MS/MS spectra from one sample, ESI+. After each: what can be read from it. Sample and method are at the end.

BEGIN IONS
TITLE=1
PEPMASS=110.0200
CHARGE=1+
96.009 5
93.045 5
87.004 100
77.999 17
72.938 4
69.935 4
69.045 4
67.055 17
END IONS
Reads as magnesium adduct ion (MgC2H4N3O+). A better scan would help confirm this. Retention 175 s.

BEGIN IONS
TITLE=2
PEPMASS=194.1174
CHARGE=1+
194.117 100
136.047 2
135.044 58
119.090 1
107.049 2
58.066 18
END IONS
Tentatively (4-carboxyphenyl)methyl-trimethylazanium, C[N+](C)(C)Cc1ccc(C(=O)O)cc1 (C11H16NO2, [M]+). Retention 91 s.
Annotated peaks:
58.066 C3H8N+
135.044 C8H7O2+ loss of C3H9N
194.117 C11H16NO2+ precursor
Structure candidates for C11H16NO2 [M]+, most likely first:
(4-carboxyphenyl)methyl-trimethylazanium, C[N+](C)(C)Cc1ccc(C(=O)O)cc1 0.58
(3-carboxyphenyl)methyl-trimethylazanium, C[N+](C)(C)Cc1cccc(C(=O)O)c1 0.06
other 0.36

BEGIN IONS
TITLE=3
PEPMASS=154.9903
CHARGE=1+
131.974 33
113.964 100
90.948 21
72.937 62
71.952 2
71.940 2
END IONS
Reads as inorganic or metal-containing ion. Retention 145 s.

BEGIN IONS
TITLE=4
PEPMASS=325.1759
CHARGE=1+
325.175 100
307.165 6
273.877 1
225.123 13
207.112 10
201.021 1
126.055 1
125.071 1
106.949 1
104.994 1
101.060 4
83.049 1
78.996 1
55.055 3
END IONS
Ion formula probably C16H25N2O5+. A better scan would help confirm this. Retention 146 s.
Annotated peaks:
55.055 C4H7+
83.049 C5H7O+
101.060 C5H9O2+
125.071 C6H9N2O+
126.055 C6H8NO2+
207.112 C11H15N2O2+
225.123 C11H17N2O3+
307.165 C16H23N2O4+ loss of H2O
325.175 C16H25N2O5+ precursor

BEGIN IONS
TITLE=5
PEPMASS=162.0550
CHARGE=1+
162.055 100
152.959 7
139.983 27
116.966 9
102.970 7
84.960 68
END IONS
The ion is C9H8NO2+. A better scan would help confirm this. Retention 92 s.

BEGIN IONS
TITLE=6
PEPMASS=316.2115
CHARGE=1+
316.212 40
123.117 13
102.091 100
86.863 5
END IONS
Ion formula probably C16H30NO5+. Retention 123 s.
Annotated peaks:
102.091 C5H12NO+
123.117 C9H15+
316.212 C16H30NO5+ precursor

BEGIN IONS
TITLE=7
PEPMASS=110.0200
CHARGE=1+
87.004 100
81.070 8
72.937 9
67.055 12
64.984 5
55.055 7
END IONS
Unassigned. Retention 141 s.

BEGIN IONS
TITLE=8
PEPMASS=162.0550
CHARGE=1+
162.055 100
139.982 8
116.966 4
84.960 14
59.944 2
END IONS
Ion formula probably C9H8NO2+. A better scan would help confirm this. Retention 139 s.

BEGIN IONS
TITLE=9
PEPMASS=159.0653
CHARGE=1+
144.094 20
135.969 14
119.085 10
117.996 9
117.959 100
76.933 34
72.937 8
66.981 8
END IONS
Reads as inorganic or metal-containing ion. Retention 176 s.

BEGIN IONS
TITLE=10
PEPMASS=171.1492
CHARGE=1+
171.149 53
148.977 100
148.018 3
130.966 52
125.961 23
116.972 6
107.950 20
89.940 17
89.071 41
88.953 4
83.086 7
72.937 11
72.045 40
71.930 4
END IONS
Ion formula probably C9H19N2O+. Some main peaks are unassigned, so the spectrum may be mixed. Retention 116 s.

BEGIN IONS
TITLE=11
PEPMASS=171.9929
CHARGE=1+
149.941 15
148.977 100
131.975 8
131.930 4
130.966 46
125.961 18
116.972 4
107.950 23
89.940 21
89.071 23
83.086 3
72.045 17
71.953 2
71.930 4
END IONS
Reads as inorganic or metal-containing ion. Retention 108 s.

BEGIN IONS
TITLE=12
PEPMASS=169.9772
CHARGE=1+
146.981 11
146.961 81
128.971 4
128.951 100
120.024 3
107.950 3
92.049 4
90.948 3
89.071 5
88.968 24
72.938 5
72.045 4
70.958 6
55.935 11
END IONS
Reads as inorganic or metal-containing ion. Retention 180 s.

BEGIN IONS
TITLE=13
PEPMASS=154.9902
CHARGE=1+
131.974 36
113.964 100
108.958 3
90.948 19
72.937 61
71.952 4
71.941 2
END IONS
Reads as inorganic or metal-containing ion. Retention 167 s.

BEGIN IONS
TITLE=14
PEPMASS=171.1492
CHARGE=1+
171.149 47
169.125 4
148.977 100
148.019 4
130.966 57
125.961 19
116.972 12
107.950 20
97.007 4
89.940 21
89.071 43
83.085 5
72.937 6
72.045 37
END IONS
Ion formula probably C9H19N2O+. Some main peaks are unassigned, so the spectrum may be mixed. Retention 91 s.

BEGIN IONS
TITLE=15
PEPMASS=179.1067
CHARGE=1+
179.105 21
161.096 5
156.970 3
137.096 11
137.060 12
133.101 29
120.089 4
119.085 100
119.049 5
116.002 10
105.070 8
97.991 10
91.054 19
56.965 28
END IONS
Likely formula C11H14O2 ([M+H]+, ion C11H15O2+). Retention 163 s.
Annotated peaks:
91.054 C7H7+ loss of C4H8O2
105.070 C8H9+ loss of C3H6O2
119.049 C8H7O+ loss of C3H8O
119.085 C9H11+ loss of C2H4O2
133.101 C10H13+ loss of CH2O2
137.060 C8H9O2+ loss of C3H6
137.096 C9H13O+ loss of C2H2O
161.096 C11H13O+ loss of H2O
179.105 C11H15O2+ precursor
Structure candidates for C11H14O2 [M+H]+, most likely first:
3-(4-ethylphenyl)propanoic Acid, CCc1ccc(CCC(=O)O)cc1 0.06
2-Phenylpropyl Acetate, CC(=O)OCC(C)c1ccccc1 0.05
other 0.89

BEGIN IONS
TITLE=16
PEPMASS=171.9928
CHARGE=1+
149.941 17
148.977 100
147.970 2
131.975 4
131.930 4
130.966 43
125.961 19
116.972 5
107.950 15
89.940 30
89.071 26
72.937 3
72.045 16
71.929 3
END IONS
Reads as inorganic or metal-containing ion. Retention 79 s.

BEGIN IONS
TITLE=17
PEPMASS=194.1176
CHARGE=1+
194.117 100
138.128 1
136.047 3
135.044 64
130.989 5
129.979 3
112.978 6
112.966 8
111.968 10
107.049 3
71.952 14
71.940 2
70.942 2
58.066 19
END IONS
Likely formula C11H16NO2 ([M]+, ion C11H16NO2+). Retention 173 s.
Annotated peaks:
58.066 C3H8N+
107.049 C7H7O+ loss of C4H9NO
135.044 C8H7O2+ loss of C3H9N
194.117 C11H16NO2+ precursor
Structure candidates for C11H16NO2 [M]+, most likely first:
(4-carboxyphenyl)methyl-trimethylazanium, C[N+](C)(C)Cc1ccc(C(=O)O)cc1 0.48
(3-carboxyphenyl)methyl-trimethylazanium, C[N+](C)(C)Cc1cccc(C(=O)O)c1 0.03
other 0.49

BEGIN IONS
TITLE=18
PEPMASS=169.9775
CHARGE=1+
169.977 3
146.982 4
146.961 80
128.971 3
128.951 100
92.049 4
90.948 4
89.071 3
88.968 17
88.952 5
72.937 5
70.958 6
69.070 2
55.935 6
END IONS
Reads as inorganic or metal-containing ion. Retention 147 s.

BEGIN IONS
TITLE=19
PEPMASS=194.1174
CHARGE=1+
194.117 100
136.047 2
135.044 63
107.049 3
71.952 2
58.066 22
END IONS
Tentatively (4-carboxyphenyl)methyl-trimethylazanium, C[N+](C)(C)Cc1ccc(C(=O)O)cc1 (C11H16NO2, [M]+). Retention 111 s.
Annotated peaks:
58.066 C3H8N+
107.049 C7H7O+ loss of C4H9NO
135.044 C8H7O2+ loss of C3H9N
194.117 C11H16NO2+ precursor
Structure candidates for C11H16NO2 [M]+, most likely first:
(4-carboxyphenyl)methyl-trimethylazanium, C[N+](C)(C)Cc1ccc(C(=O)O)cc1 0.58
(3-carboxyphenyl)methyl-trimethylazanium, C[N+](C)(C)Cc1cccc(C(=O)O)c1 0.06
other 0.36

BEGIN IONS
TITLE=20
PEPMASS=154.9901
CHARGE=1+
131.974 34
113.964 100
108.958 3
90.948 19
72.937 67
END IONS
Reads as inorganic or metal-containing ion. Retention 106 s.

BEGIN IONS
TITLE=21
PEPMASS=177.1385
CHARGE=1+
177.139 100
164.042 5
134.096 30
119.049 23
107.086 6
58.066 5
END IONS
Likely formula C11H16N2 ([M+H]+, ion C11H17N2+). Retention 181 s.
Annotated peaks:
58.066 C3H8N+
107.086 C8H11+ loss of C3H6N2
134.096 C9H12N+ loss of C2H5N
177.139 C11H17N2+ precursor
Structure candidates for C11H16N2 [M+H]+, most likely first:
1-(3-Methylphenyl)piperazine, Cc1cccc(N2CCNCC2)c1 0.20
1-(4-methylphenyl)piperazine, Cc1ccc(N2CCNCC2)cc1 0.05
Ortho-Methylphenylpiperazine, Cc1ccccc1N1CCNCC1 0.03
1-methyl-3-phenylpiperazine, CN1CCNC(c2ccccc2)C1 0.03
other 0.69

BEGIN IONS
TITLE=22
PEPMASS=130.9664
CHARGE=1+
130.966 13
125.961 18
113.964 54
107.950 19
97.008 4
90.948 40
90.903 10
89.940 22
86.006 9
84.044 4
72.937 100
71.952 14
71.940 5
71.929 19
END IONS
Reads as inorganic or metal-containing ion. Retention 162 s.

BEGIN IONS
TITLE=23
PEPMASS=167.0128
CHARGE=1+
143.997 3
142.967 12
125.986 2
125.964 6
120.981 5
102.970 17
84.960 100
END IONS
Reads as inorganic or metal-containing ion. Retention 131 s.

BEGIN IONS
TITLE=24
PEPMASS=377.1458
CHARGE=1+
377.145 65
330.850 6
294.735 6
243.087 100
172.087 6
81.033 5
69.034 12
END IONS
[M+H]+ of C17H20N4O6, probably Riboflavin, Cc1cc2nc3c(=O)[nH]c(=O)nc-3n(CC(O)C(O)C(O)CO)c2cc1C. Likely class: Pteridines and derivatives. Retention 149 s.
Annotated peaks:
69.034 C4H5O+
81.033 C5H5O+
172.087 C10H10N3+
243.087 C12H11N4O2+
377.145 C17H21N4O6+ precursor
Structure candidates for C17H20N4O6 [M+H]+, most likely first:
Riboflavin, Cc1cc2nc3c(=O)[nH]c(=O)nc-3n(CC(O)C(O)C(O)CO)c2cc1C 0.89
other 0.11

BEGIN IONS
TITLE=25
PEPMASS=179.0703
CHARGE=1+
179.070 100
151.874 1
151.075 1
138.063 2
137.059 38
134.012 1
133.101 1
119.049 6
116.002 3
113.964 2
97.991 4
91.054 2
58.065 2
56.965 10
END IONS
Likely formula C10H10O3 ([M+H]+, ion C10H11O3+). Retention 159 s.
Annotated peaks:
91.054 C7H7+ loss of C3H4O3
119.049 C8H7O+ loss of C2H4O2
137.059 C8H9O2+ loss of C2H2O
179.070 C10H11O3+ precursor

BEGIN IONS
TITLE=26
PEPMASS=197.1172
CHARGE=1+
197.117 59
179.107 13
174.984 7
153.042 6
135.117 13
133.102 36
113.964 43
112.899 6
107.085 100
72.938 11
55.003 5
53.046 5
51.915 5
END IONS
Likely formula C11H16O3 ([M+H]+, ion C11H17O3+). A better scan would help confirm this. Retention 157 s.
Annotated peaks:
107.085 C8H11+ loss of C3H6O3
133.102 C10H13+ loss of CH2O2 + H2O
135.117 C10H15+ loss of CH2O3
179.107 C11H15O2+ loss of H2O
197.117 C11H17O3+ precursor
Structure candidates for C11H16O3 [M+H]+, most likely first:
Loliolide, CC1(C)CC(O)CC2(C)OC(=O)C=C12 0.30
methyl 2-methyl-5-oxobicyclo[2.2.2]octane-2-carboxylate, COC(=O)C1(C)CC2CCC1CC2=O 0.05
CC1(C)CC=CC2(C)OC(=O)CC12O (in silico) 0.03
other 0.62

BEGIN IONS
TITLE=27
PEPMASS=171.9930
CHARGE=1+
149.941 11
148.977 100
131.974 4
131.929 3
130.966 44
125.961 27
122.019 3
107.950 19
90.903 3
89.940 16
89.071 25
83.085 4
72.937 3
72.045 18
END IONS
Reads as inorganic or metal-containing ion. Retention 158 s.

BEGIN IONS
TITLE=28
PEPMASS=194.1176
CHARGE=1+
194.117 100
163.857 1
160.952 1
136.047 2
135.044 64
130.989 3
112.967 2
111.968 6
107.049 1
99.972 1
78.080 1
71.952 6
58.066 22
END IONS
Likely formula C11H16NO2 ([M]+, ion C11H16NO2+). A better scan would help confirm this. Retention 152 s.
Annotated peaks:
58.066 C3H8N+
135.044 C8H7O2+ loss of C3H9N
194.117 C11H16NO2+ precursor
Structure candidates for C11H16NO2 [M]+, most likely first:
(4-carboxyphenyl)methyl-trimethylazanium, C[N+](C)(C)Cc1ccc(C(=O)O)cc1 0.43
(3-carboxyphenyl)methyl-trimethylazanium, C[N+](C)(C)Cc1cccc(C(=O)O)c1 0.03
other 0.54

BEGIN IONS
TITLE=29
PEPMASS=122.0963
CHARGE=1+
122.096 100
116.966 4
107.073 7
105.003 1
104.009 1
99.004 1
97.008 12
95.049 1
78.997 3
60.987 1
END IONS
Ion formula probably C8H12N+. Retention 92 s.

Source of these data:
Organism or sample type: Rattus norvegicus
Acquired on: Q Exactive
Extract: 50% MeOH
Material: cecum
Setting: site MI
Method: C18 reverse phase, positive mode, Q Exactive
Data set: CMI - SEED - Cecum Metabolomics
MassIVE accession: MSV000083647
